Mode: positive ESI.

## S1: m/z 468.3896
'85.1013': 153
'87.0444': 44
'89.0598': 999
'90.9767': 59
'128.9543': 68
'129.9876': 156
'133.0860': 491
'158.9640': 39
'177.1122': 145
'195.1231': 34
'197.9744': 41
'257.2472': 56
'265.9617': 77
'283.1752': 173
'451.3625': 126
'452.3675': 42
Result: Ion C24H54NO7+, likely [M+NH4]+ of C24H50O7; structure open. Class: Organooxygen compounds. Retention 654 s.
Assigned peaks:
  85.1013 = C6H13+
  87.0444 = C4H7O2+
  257.2472 = C16H33O2+
  283.1752 = C12H27O7+
  451.3625 = C24H51O7+
Chance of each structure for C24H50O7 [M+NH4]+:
  Hexaethylene glycol monododecyl ether, CCCCCCCCCCCCOCCOCCOCCOCCOCCOCCO 38%
  CCCCCCCCCCC(C)OCCOCCOCCOCCOCCOCCO (in silico) 5%
  not listed 57%

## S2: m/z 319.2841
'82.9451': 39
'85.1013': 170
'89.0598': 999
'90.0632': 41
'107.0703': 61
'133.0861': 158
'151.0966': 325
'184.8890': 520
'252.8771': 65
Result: Likely Triethylene Glycol Monododecyl Ether, CCCCCCCCCCCCOCCOCCOCCO or a close isomer (C18H38O4, [M+H]+). Class: Organooxygen compounds. Retention 655 s.
Assigned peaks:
  85.1013 = C6H13+
  107.0703 = C4H11O3+
  151.0966 = C6H15O4+
Chance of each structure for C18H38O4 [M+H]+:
  Triethylene Glycol Monododecyl Ether, CCCCCCCCCCCCOCCOCCOCCO 77%
  not listed 23%

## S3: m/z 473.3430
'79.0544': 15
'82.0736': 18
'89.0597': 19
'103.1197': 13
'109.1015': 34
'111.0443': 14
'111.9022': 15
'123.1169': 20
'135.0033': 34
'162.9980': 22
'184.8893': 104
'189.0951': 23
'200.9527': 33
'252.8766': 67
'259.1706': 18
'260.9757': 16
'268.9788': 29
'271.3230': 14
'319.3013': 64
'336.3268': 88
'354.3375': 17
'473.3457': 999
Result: Ion formula probably C24H50NaO7+. Another ion of the same compound would help confirm this. Retention 654 s.

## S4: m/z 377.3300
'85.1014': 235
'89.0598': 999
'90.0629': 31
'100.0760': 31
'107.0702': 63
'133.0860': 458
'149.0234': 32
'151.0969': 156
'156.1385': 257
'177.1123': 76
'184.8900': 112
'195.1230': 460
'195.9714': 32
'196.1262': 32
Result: No confident match or formula. Retention 658 s.

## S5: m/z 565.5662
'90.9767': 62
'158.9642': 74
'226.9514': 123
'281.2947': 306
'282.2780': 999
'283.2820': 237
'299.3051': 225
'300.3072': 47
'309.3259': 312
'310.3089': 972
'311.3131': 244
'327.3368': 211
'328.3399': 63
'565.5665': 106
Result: Likely N-[2-(hexadecanoylamino)ethyl]octadecanamide, CCCCCCCCCCCCCCCCCC(=O)NCCNC(=O)CCCCCCCCCCCCCCC or a close isomer (C36H72N2O2, [M+H]+). Class: Fatty Acyls. Retention 658 s.
Assigned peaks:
  281.2947 = C18H37N2+
  282.2780 = C18H36NO+
  299.3051 = C18H39N2O+
  309.3259 = C20H41N2+
  310.3089 = C20H40NO+
  327.3368 = C20H43N2O+
  565.5665 = precursor
Chance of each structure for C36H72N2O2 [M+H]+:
  N-[2-(hexadecanoylamino)ethyl]octadecanamide, CCCCCCCCCCCCCCCCCC(=O)NCCNC(=O)CCCCCCCCCCCCCCC 73%
  not listed 27%

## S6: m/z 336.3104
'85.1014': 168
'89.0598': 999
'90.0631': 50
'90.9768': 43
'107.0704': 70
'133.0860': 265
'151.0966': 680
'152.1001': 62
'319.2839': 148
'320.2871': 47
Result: Likely Triethylene Glycol Monododecyl Ether, CCCCCCCCCCCCOCCOCCOCCO or a close isomer (C18H38O4, [M+NH4]+). Class: Organooxygen compounds. Retention 655 s.
Assigned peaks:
  85.1014 = C6H13+
  107.0704 = C4H11O3+
  151.0966 = C6H15O4+
  319.2839 = C18H39O4+
Chance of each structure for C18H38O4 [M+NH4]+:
  Triethylene Glycol Monododecyl Ether, CCCCCCCCCCCCOCCOCCOCCO 72%
  2-[2-[2-(10-methylundecoxy)ethoxy]ethoxy]ethanol, CC(C)CCCCCCCCCOCCOCCOCCO 6%
  2-[2-[2-(3-methylundecoxy)ethoxy]ethoxy]ethanol, CCCCCCCCC(C)CCOCCOCCOCCO 5%
  2-[2-[2-(9-methylundecoxy)ethoxy]ethoxy]ethanol, CCC(C)CCCCCCCCOCCOCCOCCO 4%
  2-[2-[2-(5-methylundecoxy)ethoxy]ethoxy]ethanol, CCCCCCC(C)CCCCOCCOCCOCCO 3%
  not listed 10%

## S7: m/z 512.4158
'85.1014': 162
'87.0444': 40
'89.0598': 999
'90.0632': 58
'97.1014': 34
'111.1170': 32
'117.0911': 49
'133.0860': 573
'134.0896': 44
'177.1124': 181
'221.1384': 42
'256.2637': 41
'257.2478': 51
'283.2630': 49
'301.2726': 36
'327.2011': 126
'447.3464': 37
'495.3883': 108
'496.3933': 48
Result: Tentatively Dodecylheptaglycol, CCCCCCCCCCCCOCCOCCOCCOCCOCCOCCOCCO or a related isomer (C26H54O8, [M+NH4]+). Class: Organooxygen compounds. Retention 652 s.
Assigned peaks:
  85.1014 = C6H13+
  89.0598 = C4H9O2+
  117.0911 = C6H13O2+
  133.0860 = C6H13O3+
  177.1124 = C8H17O4+
  221.1384 = C10H21O5+
  256.2637 = C16H34NO+
  257.2478 = C16H33O2+
  327.2011 = C14H31O8+
  495.3883 = C26H55O8+
Chance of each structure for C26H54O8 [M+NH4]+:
  Dodecylheptaglycol, CCCCCCCCCCCCOCCOCCOCCOCCOCCOCCOCCO 70%
  not listed 30%

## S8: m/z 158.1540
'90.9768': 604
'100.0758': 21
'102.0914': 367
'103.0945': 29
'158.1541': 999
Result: Ion C9H20NO+, likely [M+H]+ of C9H19NO; structure open. Retention 659 s.

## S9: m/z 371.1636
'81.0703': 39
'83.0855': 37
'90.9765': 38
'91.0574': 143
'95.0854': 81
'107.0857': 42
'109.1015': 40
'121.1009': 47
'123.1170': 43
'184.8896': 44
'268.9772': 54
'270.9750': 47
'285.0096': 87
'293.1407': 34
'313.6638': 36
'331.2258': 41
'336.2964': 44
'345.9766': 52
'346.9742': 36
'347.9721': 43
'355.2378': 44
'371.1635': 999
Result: Likely siloxane background ion. A better scan would help confirm this. Retention 659 s.

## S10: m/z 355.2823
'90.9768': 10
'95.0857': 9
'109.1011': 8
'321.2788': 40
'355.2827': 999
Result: Ion formula C19H40NaO4+; adduct and structure open. Another ion of the same compound would help confirm this. Retention 658 s.

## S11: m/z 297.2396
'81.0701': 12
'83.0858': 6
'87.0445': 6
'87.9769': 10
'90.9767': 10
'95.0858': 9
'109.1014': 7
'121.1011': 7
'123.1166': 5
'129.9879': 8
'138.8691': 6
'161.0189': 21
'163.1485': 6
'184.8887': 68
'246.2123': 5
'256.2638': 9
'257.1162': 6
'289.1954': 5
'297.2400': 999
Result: Not annotated. Retention 655 s.

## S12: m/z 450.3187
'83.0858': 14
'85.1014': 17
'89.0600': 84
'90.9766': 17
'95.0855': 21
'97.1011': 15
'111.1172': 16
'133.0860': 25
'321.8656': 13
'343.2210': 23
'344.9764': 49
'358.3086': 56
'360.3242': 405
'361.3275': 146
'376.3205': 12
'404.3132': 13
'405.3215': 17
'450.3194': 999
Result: Ion formula probably C24H45NNaO5+. Retention 654 s.
Assigned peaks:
  85.1014 = C6H13+
  95.0855 = C7H11+
  111.1172 = C8H15+
  450.3194 = precursor

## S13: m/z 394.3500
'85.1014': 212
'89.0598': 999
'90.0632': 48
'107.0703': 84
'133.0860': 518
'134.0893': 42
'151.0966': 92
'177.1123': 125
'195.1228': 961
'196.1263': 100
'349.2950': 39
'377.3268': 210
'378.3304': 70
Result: Tentatively 2-[2-[2-(2-tridecoxyethoxy)ethoxy]ethoxy]ethanol, CCCCCCCCCCCCCOCCOCCOCCOCCO or a related isomer (C21H44O5, [M+NH4]+). Class: Organooxygen compounds. A better scan would help confirm this. Retention 658 s.
Assigned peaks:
  85.1014 = C6H13+
  107.0703 = C4H11O3+
  151.0966 = C6H15O4+
  195.1228 = C8H19O5+
  377.3268 = C21H45O5+
Chance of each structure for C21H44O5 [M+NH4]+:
  2-[2-[2-(2-tridecoxyethoxy)ethoxy]ethoxy]ethanol, CCCCCCCCCCCCCOCCOCCOCCOCCO 53%
  not listed 47%

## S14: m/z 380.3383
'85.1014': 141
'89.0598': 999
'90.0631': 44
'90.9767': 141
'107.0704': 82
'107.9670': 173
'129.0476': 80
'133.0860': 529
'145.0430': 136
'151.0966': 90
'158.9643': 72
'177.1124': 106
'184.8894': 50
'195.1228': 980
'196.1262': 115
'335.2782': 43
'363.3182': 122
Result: Tentatively 3,6,9,12-Tetraoxatetracosan-1-ol, CCCCCCCCCCCCOCCOCCOCCOCCO or a related isomer (C20H42O5, [M+NH4]+). Class: Organooxygen compounds. Retention 652 s.
Assigned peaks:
  85.1014 = C6H13+
  107.0704 = C4H11O3+
  151.0966 = C6H15O4+
  195.1228 = C8H19O5+
  335.2782 = C18H39O5+
Chance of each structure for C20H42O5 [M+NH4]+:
  3,6,9,12-Tetraoxatetracosan-1-ol, CCCCCCCCCCCCOCCOCCOCCOCCO 67%
  2-[2-[2-(2-dodecan-2-yloxyethoxy)ethoxy]ethoxy]ethanol, CCCCCCCCCCC(C)OCCOCCOCCOCCO 9%
  2-[2-[2-(2-dodecan-3-yloxyethoxy)ethoxy]ethoxy]ethanol, CCCCCCCCCC(CC)OCCOCCOCCOCCO 6%
  not listed 18%

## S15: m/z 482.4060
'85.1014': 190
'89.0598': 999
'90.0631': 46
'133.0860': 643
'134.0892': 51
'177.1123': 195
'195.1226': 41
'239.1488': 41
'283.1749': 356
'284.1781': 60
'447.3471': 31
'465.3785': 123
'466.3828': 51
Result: Ion C25H56NO7+, likely [M+NH4]+ of C25H52O7; structure open. Retention 657 s.
Assigned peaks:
  85.1014 = C6H13+
  195.1226 = C8H19O5+
  239.1488 = C10H23O6+
  283.1749 = C12H27O7+
  465.3785 = C25H53O7+
Chance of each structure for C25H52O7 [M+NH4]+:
  CCCCCCCCCCCCCOCCOCCOCCOCCOCCOCCO 27%
  CCCCCCCCCCCC(C)OCCOCCOCCOCCOCCOCCO (in silico) 8%
  not listed 65%

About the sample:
Acquired on: Q Exactive
Method: positive mode
Run type: blank
Study: Marine DOM Hawaii K-Bay Survey
Keywords: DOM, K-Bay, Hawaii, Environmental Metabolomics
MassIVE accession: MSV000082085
